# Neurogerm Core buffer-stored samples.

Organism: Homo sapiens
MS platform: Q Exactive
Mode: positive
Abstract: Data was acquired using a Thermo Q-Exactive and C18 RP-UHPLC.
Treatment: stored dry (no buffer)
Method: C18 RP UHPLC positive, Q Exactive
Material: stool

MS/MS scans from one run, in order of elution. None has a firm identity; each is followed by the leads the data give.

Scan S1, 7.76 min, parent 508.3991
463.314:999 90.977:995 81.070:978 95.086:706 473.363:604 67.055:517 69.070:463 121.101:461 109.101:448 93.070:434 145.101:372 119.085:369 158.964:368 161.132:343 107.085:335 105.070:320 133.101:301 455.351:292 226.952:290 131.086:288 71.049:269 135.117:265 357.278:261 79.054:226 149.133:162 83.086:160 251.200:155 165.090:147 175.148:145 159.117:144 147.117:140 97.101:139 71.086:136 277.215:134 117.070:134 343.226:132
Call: Ion formula probably C30H54NO5+. (p = 0.71).
Fragment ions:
- 473.363 = C30H49O4+ (H2O + NH3 lost)
- 455.351 = C30H47O3+ (2 H2O + NH3 lost)
- 277.215 = C18H29O2+
- 251.200 = C16H27O2+
- 175.148 = C13H19+
- 165.090 = C10H13O2+
- 161.132 = C12H17+
- 159.117 = C12H15+
- 149.133 = C11H17+
- 147.117 = C11H15+
- 145.101 = C11H13+
- 135.117 = C10H15+
- 133.101 = C10H13+
- 131.086 = C10H11+
- 121.101 = C9H13+
- 119.085 = C9H11+
- 117.070 = C9H9+
- 109.101 = C8H13+
- 107.085 = C8H11+
- 105.070 = C8H9+
- 97.101 = C7H13+
- 95.086 = C7H11+
- 93.070 = C7H9+
- 83.086 = C6H11+
- 81.070 = C6H9+
- 79.054 = C6H7+
- 71.086 = C5H11+
- 71.049 = C4H7O+
- 69.070 = C5H9+
- 67.055 = C5H7+

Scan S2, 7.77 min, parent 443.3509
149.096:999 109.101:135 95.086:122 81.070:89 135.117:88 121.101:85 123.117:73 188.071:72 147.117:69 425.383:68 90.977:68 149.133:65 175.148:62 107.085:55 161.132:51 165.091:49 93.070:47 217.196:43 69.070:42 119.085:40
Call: Likely formula C29H46O3 ([M+H]+, ion C29H47O3+). (p = 0.78).
Fragment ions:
- 217.196 = C16H25+
- 175.148 = C13H19+
- 165.091 = C10H13O2+
- 161.132 = C12H17+
- 149.133 = C11H17+
- 149.096 = C10H13O+
- 147.117 = C11H15+
- 135.117 = C10H15+
- 123.117 = C9H15+
- 121.101 = C9H13+
- 119.085 = C9H11+
- 109.101 = C8H13+
- 107.085 = C8H11+
- 95.086 = C7H11+
- 93.070 = C7H9+
- 81.070 = C6H9+
- 69.070 = C5H9+

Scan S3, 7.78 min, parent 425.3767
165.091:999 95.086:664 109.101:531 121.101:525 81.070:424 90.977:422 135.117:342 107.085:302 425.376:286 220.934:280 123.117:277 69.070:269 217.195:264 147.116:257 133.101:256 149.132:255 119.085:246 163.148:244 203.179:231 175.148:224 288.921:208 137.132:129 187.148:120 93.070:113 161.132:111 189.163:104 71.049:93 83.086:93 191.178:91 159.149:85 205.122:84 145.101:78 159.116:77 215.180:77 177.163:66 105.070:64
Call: Composition C30H49O+; not identified further. (p = 1.00).
Fragment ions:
- 425.376 = C30H49O+ precursor
- 217.195 = C16H25+
- 215.180 = C16H23+
- 203.179 = C15H23+
- 189.163 = C14H21+
- 187.148 = C14H19+
- 177.163 = C13H21+
- 175.148 = C13H19+
- 163.148 = C12H19+
- 161.132 = C12H17+
- 159.116 = C12H15+
- 149.132 = C11H17+
- 147.116 = C11H15+
- 145.101 = C11H13+
- 137.132 = C10H17+
- 135.117 = C10H15+
- 133.101 = C10H13+
- 123.117 = C9H15+
- 121.101 = C9H13+
- 119.085 = C9H11+
- 109.101 = C8H13+
- 107.085 = C8H11+
- 105.070 = C8H9+
- 95.086 = C7H11+
- 93.070 = C7H9+
- 83.086 = C6H11+
- 81.070 = C6H9+
- 71.049 = C4H7O+
- 69.070 = C5H9+

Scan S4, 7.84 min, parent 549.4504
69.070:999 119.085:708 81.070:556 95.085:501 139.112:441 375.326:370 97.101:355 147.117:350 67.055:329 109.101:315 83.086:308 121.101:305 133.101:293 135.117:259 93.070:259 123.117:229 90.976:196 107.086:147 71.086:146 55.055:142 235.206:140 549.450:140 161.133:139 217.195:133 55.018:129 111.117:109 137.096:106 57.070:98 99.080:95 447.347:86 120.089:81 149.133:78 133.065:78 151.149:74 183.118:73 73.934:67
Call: Likely formula C34H60O5 ([M+H]+, ion C34H61O5+). (p = 0.83).
Fragment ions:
- 549.450 = C34H61O5+ precursor
- 447.347 = C28H47O4+ (C6H14O lost)
- 375.326 = C25H43O2+ (C9H18O3 lost)
- 235.206 = C16H27O+
- 217.195 = C16H25+
- 161.133 = C12H17+
- 151.149 = C11H19+
- 149.133 = C11H17+
- 147.117 = C11H15+
- 139.112 = C9H15O+
- 137.096 = C9H13O+
- 135.117 = C10H15+
- 133.101 = C10H13+
- 133.065 = C9H9O+
- 123.117 = C9H15+
- 121.101 = C9H13+
- 119.085 = C9H11+
- 111.117 = C8H15+
- 109.101 = C8H13+
- 107.086 = C8H11+
- 99.080 = C6H11O+
- 97.101 = C7H13+
- 95.085 = C7H11+
- 93.070 = C7H9+
- 83.086 = C6H11+
- 81.070 = C6H9+
- 71.086 = C5H11+
- 69.070 = C5H9+
- 67.055 = C5H7+
- 57.070 = C4H9+
- 55.055 = C4H7+
- 55.018 = C3H3O+

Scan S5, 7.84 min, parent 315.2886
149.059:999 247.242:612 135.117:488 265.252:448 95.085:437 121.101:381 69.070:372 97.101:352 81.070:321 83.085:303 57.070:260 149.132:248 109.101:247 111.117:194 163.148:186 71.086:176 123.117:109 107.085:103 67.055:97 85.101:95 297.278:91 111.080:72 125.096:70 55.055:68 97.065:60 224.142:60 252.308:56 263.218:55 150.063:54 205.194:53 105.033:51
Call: Likely formula C19H38O3 ([M+H]+, ion C19H39O3+). Class: Fatty Acyls. (p = 0.95).
Fragment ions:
- 297.278 = C19H37O2+ (H2O lost)
- 265.252 = C18H33O+ (CH6O2 lost)
- 247.242 = C18H31+ (CH8O3 lost)
- 163.148 = C12H19+ (C7H20O3 lost)
- 149.132 = C11H17+ (C8H22O3 lost)
- 135.117 = C10H15+ (C9H24O3 lost)
- 125.096 = C8H13O+ (C11H26O2 lost)
- 123.117 = C9H15+ (C10H24O3 lost)
- 121.101 = C9H13+ (C10H26O3 lost)
- 111.117 = C8H15+
- 111.080 = C7H11O+
- 109.101 = C8H13+
- 107.085 = C8H11+
- 97.101 = C7H13+
- 97.065 = C6H9O+
- 95.085 = C7H11+
- 85.101 = C6H13+
- 83.085 = C6H11+
- 81.070 = C6H9+
- 71.086 = C5H11+
- 69.070 = C5H9+
- 67.055 = C5H7+
- 57.070 = C4H9+
- 55.055 = C4H7+
Chance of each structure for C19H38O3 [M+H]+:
- methyl 8-hydroxyoctadecanoate, CCCCCCCCCCC(O)CCCCCCC(=O)OC 0.06
- methyl (9R)-9-hydroxyoctadecanoate, CCCCCCCCCC(O)CCCCCCCC(=O)OC 0.04
- methyl 13-hydroxyoctadecanoate, CCCCCC(O)CCCCCCCCCCCC(=O)OC 0.03
- Octadecanoic acid, 7-hydroxy-, methyl ester, CCCCCCCCCCCC(O)CCCCCC(=O)OC 0.03
- something else 0.84

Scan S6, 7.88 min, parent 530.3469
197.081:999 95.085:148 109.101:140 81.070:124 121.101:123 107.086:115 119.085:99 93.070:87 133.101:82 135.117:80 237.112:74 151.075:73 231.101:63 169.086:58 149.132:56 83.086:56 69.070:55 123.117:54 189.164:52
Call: Ion formula probably C31H48NO6+. (p = 0.70).
Fragment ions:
- 237.112 = C13H17O4+
- 231.101 = C14H15O3+
- 197.081 = C10H13O4+
- 189.164 = C14H21+
- 169.086 = C9H13O3+
- 151.075 = C9H11O2+
- 149.132 = C11H17+
- 135.117 = C10H15+
- 133.101 = C10H13+
- 123.117 = C9H15+
- 121.101 = C9H13+
- 119.085 = C9H11+
- 109.101 = C8H13+
- 107.086 = C8H11+
- 95.085 = C7H11+
- 93.070 = C7H9+
- 83.086 = C6H11+
- 81.070 = C6H9+
- 69.070 = C5H9+

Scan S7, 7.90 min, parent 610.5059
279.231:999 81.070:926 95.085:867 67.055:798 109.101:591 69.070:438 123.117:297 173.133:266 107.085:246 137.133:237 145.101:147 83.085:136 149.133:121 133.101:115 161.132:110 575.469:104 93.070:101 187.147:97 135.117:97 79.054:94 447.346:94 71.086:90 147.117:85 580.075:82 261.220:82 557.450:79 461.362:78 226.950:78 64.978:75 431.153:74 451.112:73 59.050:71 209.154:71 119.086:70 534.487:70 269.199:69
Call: Likely formula C36H64O6 ([M+NH4]+, ion C36H68NO6+). (p = 0.84).
Fragment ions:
- 575.469 = C36H63O5+ (H2O + NH3 lost)
- 534.487 = C34H64NO3+ (C2H4O3 lost)
- 279.231 = C18H31O2+
- 261.220 = C18H29O+
- 209.154 = C13H21O2+
- 187.147 = C14H19+
- 173.133 = C13H17+
- 161.132 = C12H17+
- 149.133 = C11H17+
- 147.117 = C11H15+
- 145.101 = C11H13+
- 137.133 = C10H17+
- 135.117 = C10H15+
- 133.101 = C10H13+
- 123.117 = C9H15+
- 119.086 = C9H11+
- 109.101 = C8H13+
- 107.085 = C8H11+
- 95.085 = C7H11+
- 93.070 = C7H9+
- 83.085 = C6H11+
- 81.070 = C6H9+
- 79.054 = C6H7+
- 71.086 = C5H11+
- 69.070 = C5H9+
- 67.055 = C5H7+
- 59.050 = C3H7O+

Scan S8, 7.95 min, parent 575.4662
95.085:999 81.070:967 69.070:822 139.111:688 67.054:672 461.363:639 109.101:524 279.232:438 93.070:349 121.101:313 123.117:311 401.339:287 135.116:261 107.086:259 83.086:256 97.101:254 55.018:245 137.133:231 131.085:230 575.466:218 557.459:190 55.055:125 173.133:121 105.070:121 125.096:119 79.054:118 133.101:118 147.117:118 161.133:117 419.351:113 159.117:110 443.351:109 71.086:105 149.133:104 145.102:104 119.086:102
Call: Ion formula probably C36H63O5+.
Fragment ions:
- 575.466 = C36H63O5+ precursor
- 557.459 = C36H61O4+ (H2O lost)
- 461.363 = C29H49O4+ (C7H14O lost)
- 443.351 = C29H47O3+ (C7H16O2 lost)
- 419.351 = C27H47O3+ (C9H16O2 lost)
- 279.232 = C18H31O2+
- 173.133 = C13H17+
- 161.133 = C12H17+
- 159.117 = C12H15+
- 149.133 = C11H17+
- 147.117 = C11H15+
- 145.102 = C11H13+
- 139.111 = C9H15O+
- 137.133 = C10H17+
- 135.116 = C10H15+
- 133.101 = C10H13+
- 131.085 = C10H11+
- 125.096 = C8H13O+
- 123.117 = C9H15+
- 121.101 = C9H13+
- 119.086 = C9H11+
- 109.101 = C8H13+
- 107.086 = C8H11+
- 105.070 = C8H9+
- 97.101 = C7H13+
- 95.085 = C7H11+
- 93.070 = C7H9+
- 83.086 = C6H11+
- 81.070 = C6H9+
- 79.054 = C6H7+
- 71.086 = C5H11+
- 69.070 = C5H9+
- 67.054 = C5H7+
- 55.055 = C4H7+
- 55.018 = C3H3O+

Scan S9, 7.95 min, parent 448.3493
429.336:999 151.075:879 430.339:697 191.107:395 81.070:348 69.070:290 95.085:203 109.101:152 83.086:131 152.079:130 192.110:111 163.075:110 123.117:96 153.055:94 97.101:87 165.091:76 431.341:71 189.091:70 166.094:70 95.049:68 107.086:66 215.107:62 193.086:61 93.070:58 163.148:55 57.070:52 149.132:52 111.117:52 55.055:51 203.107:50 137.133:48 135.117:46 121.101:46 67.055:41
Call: Mass differences fit H2O to 430.339. By mass alone: 163.148 C12H19+, 153.055 C8H9O3+, 149.132 C11H17+, 123.117 C9H15+, 111.117 C8H15+, 109.101 C8H13+, 107.086 C8H11+, 97.101 C7H13+, 95.085 C7H11+, 95.049 C6H7O+, 93.070 C7H9+, 83.086 C6H11+, 81.070 C6H9+, 69.070 C5H9+, 57.070 C4H9+, 55.055 C4H7+.

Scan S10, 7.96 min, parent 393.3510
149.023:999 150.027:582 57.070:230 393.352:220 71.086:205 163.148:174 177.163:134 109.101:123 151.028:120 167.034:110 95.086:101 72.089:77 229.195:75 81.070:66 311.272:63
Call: Composition C29H45+; not identified further. This ion alone may not settle the call. Some main peaks are unassigned, so the spectrum may be mixed.

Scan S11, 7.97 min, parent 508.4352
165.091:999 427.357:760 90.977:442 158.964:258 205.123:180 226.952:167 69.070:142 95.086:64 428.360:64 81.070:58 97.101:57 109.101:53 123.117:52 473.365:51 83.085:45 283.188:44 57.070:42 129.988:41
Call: By mass alone: 123.117 C9H15+, 109.101 C8H13+, 97.101 C7H13+, 95.086 C7H11+, 81.070 C6H9+, 69.070 C5H9+.

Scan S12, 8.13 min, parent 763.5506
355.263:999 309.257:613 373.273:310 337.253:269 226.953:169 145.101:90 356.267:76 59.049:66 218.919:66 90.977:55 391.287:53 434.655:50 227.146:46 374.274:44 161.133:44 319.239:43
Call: Ion formula probably C48H75O7+. Class: Steroids and steroid derivatives. (p = 0.80).
Fragment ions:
- 373.273 = C24H37O3+
- 355.263 = C24H35O2+
- 337.253 = C24H33O+
- 309.257 = C23H33+
- 161.133 = C12H17+
- 145.101 = C11H13+
- 59.049 = C3H7O+
Chance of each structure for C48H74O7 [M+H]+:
- CC(CCC(=O)OC1CCC2(C)C(CC(=O)C3C2CCC2(C)C(C(C)CCC(=O)O)CCC32)C1)C1CCC2C3CCC4CC(O)CC(=O)C4(C)C3CCC12C 0.14
- CC(CCC(=O)OC1CCC2(C)C(CC(=O)C3C2CCC2(C)C(C(C)CCC(=O)O)CCC32)C1)C1CCC2C3C(=O)CC4CC(O)CCC4(C)C3CCC12C 0.05
- something else 0.81

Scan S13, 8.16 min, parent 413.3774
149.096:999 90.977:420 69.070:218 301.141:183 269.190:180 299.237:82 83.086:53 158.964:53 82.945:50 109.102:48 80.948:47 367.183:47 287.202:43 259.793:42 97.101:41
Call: Ion formula probably C29H49O+. (p = 0.87).
Fragment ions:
- 299.237 = C21H31O+ (C8H18 lost)
- 149.096 = C10H13O+
- 109.102 = C8H13+
- 97.101 = C7H13+
- 83.086 = C6H11+
- 69.070 = C5H9+

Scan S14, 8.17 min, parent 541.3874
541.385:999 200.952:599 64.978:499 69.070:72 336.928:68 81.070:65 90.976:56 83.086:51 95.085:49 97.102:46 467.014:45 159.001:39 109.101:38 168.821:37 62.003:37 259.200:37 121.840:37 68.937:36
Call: By mass alone: 109.101 C8H13+, 97.102 C7H13+, 95.085 C7H11+, 83.086 C6H11+, 81.070 C6H9+, 69.070 C5H9+.

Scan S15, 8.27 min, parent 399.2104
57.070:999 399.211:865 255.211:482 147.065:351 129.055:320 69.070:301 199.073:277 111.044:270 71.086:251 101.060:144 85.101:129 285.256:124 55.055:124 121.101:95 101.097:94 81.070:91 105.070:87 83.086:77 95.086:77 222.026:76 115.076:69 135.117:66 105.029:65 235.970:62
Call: By mass alone: 135.117 C10H15+, 129.055 C6H9O3+, 121.101 C9H13+, 111.044 C6H7O2+, 105.070 C8H9+, 101.097 C6H13O+, 101.060 C5H9O2+, 95.086 C7H11+, 85.101 C6H13+, 83.086 C6H11+, 81.070 C6H9+, 71.086 C5H11+, 69.070 C5H9+, 57.070 C4H9+, 55.055 C4H7+.

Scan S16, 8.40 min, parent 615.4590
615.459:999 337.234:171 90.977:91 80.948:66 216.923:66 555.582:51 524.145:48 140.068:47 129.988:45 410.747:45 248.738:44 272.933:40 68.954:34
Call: Ion formula probably C36H64NaO6+.
